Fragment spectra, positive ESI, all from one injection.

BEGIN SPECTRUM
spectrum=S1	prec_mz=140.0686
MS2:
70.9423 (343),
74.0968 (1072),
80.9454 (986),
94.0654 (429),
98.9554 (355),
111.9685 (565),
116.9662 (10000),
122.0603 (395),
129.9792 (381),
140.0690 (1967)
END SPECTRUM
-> Likely inorganic or metal-containing ion. It comes off at 40 s.

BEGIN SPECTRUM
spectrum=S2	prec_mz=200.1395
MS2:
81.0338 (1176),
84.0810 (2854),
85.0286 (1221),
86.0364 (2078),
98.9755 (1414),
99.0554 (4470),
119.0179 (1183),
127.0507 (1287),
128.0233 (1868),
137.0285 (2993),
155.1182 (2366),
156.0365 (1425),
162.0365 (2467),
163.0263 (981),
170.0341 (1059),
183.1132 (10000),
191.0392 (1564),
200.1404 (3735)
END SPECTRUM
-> Tentative composition C9H18N3O2+. It comes off at 65 s.
Peak formulas, by exact mass: 81.0338: C5H5O+ | 84.0810: C5H10N+ | 85.0286: C4H5O2+ | 99.0554: C4H7N2O+ | 127.0507: C5H7N2O2+ (C4H11N lost) | 155.1182: C8H15N2O+ (CH3NO lost) | 183.1132: C9H15N2O2+ (NH3 lost) | 200.1404: C9H18N3O2+ precursor

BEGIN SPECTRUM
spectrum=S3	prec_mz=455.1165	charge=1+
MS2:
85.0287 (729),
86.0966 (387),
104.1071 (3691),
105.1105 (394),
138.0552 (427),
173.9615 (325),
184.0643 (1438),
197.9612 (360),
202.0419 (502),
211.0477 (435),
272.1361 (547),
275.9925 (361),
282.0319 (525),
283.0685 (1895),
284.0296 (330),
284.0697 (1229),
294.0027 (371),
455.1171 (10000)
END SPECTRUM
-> Likely calcium adduct ion: CaC18H27N2O7S+. It comes off at 70 s.

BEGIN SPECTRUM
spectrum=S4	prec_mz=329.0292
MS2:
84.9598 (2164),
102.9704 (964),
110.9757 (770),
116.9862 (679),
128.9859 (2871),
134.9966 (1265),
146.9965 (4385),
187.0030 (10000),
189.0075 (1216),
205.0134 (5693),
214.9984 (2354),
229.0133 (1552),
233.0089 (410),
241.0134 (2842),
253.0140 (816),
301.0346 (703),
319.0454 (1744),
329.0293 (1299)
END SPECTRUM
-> Likely calcium adduct ion: CaC10H13N2O8+. It comes off at 130 s.

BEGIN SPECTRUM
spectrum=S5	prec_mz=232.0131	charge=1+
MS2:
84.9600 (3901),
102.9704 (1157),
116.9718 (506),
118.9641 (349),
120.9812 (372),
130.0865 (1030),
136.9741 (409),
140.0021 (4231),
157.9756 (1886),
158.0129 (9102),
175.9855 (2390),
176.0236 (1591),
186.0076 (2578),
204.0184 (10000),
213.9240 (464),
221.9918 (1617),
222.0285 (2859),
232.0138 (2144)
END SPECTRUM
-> Likely calcium adduct ion: CaC6H10NO6+. It comes off at 187 s.

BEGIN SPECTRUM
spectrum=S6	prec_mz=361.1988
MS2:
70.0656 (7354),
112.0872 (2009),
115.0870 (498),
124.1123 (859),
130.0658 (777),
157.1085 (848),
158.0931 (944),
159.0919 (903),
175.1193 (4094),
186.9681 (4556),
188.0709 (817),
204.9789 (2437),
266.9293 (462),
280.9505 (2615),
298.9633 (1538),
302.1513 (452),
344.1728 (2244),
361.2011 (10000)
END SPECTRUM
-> Neutral losses: NH3 to 344.1728. Fragments with one fitting formula: 159.0919 C10H11N2+, 157.1085 C6H13N4O+, 130.0658 C9H8N+, 124.1123 C8H14N+, 115.0870 C5H11N2O+, 70.0656 C4H8N+. Often a marker: 70.0656 (proline immonium); isomers are possible. It comes off at 332 s.

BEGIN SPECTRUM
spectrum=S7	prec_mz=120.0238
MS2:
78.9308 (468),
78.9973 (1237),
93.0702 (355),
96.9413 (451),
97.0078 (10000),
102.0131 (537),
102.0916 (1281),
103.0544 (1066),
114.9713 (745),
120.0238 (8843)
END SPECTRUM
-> No confident match or formula. It comes off at 355 s.

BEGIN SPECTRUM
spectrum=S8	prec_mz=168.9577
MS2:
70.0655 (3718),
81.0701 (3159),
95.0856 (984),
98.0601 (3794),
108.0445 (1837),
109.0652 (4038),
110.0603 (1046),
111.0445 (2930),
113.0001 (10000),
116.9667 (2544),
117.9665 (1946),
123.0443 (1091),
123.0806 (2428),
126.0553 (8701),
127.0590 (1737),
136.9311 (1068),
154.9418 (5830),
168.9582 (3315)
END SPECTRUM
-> Neutral losses: CH4O to 136.9311. It comes off at 375 s.

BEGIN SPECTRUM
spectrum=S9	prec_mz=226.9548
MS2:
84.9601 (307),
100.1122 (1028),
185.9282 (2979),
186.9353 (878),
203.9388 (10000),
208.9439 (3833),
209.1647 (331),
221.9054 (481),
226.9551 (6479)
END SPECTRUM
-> Likely inorganic or metal-containing ion. It comes off at 415 s.

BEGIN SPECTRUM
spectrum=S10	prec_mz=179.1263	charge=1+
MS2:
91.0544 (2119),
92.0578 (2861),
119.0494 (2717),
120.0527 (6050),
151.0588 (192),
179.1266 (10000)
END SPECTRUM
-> Ion formula C11H16NO+; adduct and structure open. What was isolated is the M+1 isotope of that ion. It comes off at 431 s.

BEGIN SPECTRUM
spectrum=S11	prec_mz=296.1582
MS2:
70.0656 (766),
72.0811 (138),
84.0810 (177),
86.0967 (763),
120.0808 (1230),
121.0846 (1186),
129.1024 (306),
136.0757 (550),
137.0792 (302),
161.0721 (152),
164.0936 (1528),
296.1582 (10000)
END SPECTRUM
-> Fragments with one fitting formula: 129.1024 C6H13N2O+, 86.0967 C5H12N+, 84.0810 C5H10N+, 72.0811 C4H10N+, 70.0656 C4H8N+. Often a marker: 86.0967 (leucine or isoleucine immonium), 70.0656 (proline immonium); isomers are possible. It comes off at 459 s.

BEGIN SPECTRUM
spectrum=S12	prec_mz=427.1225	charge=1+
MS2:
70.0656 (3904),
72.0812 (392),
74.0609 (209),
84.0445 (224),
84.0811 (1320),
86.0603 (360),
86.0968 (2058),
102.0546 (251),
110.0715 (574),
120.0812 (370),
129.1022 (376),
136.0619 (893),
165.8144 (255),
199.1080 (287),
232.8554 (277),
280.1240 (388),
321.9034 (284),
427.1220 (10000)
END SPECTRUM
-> Fragments with one fitting formula: 120.0812 C8H10N+, 110.0715 C5H8N3+, 102.0546 C4H8NO2+, 86.0968 C5H12N+, 86.0603 C4H8NO+, 84.0811 C5H10N+, 84.0445 C4H6NO+, 74.0609 C3H8NO+, 72.0812 C4H10N+, 70.0656 C4H8N+. Often a marker: 86.0968 (leucine or isoleucine immonium), 84.0811 (lysine or pipecolate immonium), 70.0656 (proline immonium); isomers are possible. It comes off at 469 s.

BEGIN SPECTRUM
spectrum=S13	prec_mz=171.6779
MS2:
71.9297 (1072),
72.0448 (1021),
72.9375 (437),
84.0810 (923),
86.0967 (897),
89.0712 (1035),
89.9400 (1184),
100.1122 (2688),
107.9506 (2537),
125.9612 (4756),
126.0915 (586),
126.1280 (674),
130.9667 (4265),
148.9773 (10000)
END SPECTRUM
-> Not annotated. It comes off at 483 s.

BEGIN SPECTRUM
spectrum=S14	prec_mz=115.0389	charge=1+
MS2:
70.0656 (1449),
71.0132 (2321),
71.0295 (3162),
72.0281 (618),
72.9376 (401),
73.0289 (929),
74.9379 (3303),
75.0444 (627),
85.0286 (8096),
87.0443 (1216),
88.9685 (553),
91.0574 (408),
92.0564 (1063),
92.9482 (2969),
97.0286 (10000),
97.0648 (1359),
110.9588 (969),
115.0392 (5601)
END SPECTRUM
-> Neutral losses: H2O to 97.0286, CO to 87.0443, CH2O to 85.0286. Fragments with one fitting formula: 97.0286 C5H5O2+, 87.0443 C4H7O2+, 85.0286 C4H5O2+, 75.0444 C3H7O2+, 73.0289 C3H5O2+, 71.0132 C3H3O2+. It comes off at 517 s.

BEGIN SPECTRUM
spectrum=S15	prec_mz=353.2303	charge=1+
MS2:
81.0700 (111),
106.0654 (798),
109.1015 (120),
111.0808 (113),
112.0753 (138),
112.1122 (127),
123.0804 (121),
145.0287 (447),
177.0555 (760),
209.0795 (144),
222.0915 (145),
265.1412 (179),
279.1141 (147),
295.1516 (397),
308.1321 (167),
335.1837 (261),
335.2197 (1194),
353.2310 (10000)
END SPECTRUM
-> Ion formula C18H34NaO5+; adduct and structure open. This scan alone may not settle the call. It comes off at 541 s.

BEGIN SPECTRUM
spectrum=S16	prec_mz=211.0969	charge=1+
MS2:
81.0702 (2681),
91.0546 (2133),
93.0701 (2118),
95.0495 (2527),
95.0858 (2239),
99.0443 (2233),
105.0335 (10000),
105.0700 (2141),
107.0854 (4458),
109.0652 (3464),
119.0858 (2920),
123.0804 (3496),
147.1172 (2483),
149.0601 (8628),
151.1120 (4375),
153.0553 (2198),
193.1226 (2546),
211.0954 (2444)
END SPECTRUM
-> Fragments with one fitting formula: 153.0553 C8H9O3+, 151.1120 C10H15O+, 119.0858 C9H11+, 109.0652 C7H9O+, 107.0854 C8H11+, 105.0700 C8H9+, 99.0443 C5H7O2+, 95.0858 C7H11+, 95.0495 C6H7O+, 93.0701 C7H9+, 91.0546 C7H7+, 81.0702 C6H9+. Often a marker: 91.0546 (benzyl or tropylium); isomers are possible. It comes off at 562 s.

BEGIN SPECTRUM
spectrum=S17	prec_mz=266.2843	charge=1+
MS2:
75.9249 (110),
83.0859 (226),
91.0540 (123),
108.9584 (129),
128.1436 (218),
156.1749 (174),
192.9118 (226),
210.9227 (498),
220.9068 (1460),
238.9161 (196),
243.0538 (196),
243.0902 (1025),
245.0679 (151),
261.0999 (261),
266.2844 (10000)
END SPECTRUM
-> Fragments with one fitting formula: 156.1749 C10H22N+, 128.1436 C8H18N+, 83.0859 C6H11+. It comes off at 593 s.

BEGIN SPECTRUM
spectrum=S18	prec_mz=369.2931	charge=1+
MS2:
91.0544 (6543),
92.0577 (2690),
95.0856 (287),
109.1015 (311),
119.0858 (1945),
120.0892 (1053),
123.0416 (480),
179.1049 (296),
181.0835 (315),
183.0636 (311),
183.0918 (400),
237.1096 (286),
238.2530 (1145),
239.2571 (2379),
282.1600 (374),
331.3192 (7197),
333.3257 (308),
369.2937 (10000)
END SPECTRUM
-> Fragments with one fitting formula: 119.0858 C9H11+, 91.0544 C7H7+. Often a marker: 91.0544 (benzyl or tropylium); isomers are possible. It comes off at 629 s.

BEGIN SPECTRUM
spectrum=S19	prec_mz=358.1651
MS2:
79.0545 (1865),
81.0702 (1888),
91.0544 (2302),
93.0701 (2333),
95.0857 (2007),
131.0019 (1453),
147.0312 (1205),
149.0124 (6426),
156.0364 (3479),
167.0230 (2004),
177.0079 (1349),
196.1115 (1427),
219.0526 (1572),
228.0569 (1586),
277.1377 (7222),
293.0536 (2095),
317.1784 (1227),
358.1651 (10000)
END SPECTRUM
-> Neutral losses: C6H10O5 to 196.1115. Fragments with one fitting formula: 95.0857 C7H11+, 93.0701 C7H9+, 91.0544 C7H7+, 81.0702 C6H9+, 79.0545 C6H7+. Often a marker: 91.0544 (benzyl or tropylium); isomers are possible. It comes off at 675 s.

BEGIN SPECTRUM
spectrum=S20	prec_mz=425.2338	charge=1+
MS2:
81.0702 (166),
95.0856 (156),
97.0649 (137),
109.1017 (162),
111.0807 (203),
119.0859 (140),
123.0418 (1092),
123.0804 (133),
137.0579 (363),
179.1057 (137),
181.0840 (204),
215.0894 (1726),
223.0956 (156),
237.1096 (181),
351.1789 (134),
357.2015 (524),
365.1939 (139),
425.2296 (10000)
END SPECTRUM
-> Fragments with one fitting formula: 119.0859 C9H11+, 111.0807 C7H11O+, 109.1017 C8H13+, 97.0649 C6H9O+, 95.0856 C7H11+, 81.0702 C6H9+. It comes off at 684 s.

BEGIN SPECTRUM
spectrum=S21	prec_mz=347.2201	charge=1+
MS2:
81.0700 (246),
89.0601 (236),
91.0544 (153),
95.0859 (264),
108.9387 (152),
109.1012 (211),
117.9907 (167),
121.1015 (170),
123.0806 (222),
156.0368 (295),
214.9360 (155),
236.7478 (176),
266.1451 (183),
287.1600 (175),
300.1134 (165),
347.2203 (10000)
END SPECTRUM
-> Tentative composition C19H32NaO4+. Another ion of the same compound would help confirm this. It comes off at 720 s.
Peak formulas, by exact mass: 81.0700: C6H9+ | 91.0544: C7H7+ | 95.0859: C7H11+ | 109.1012: C8H13+ | 121.1015: C9H13+ | 123.0806: C8H11O+ | 347.2203: C19H32NaO4+ precursor

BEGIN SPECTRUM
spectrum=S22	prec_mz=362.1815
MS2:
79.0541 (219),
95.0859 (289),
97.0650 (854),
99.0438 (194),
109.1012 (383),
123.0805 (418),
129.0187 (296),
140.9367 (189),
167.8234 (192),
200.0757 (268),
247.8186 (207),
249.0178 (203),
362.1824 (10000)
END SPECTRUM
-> Candidate ion formulas, none certain: C16H28NO8+ (65% of fragment height). If C16H28NO8+: assigned ions: 129.0187 C5H5O4+, 123.0805 C8H11O+, 109.1012 C8H13+, 99.0438 C5H7O2+, 97.0650 C6H9O+, 95.0859 C7H11+, 79.0541 C6H7+. It comes off at 781 s.

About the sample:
Acquired on: Q Exactive
Study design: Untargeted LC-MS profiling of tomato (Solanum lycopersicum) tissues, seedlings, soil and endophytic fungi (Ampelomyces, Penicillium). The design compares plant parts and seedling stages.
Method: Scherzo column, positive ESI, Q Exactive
Run type: pooled QC
Project: Tomato Endophyte Positive Mode
MassIVE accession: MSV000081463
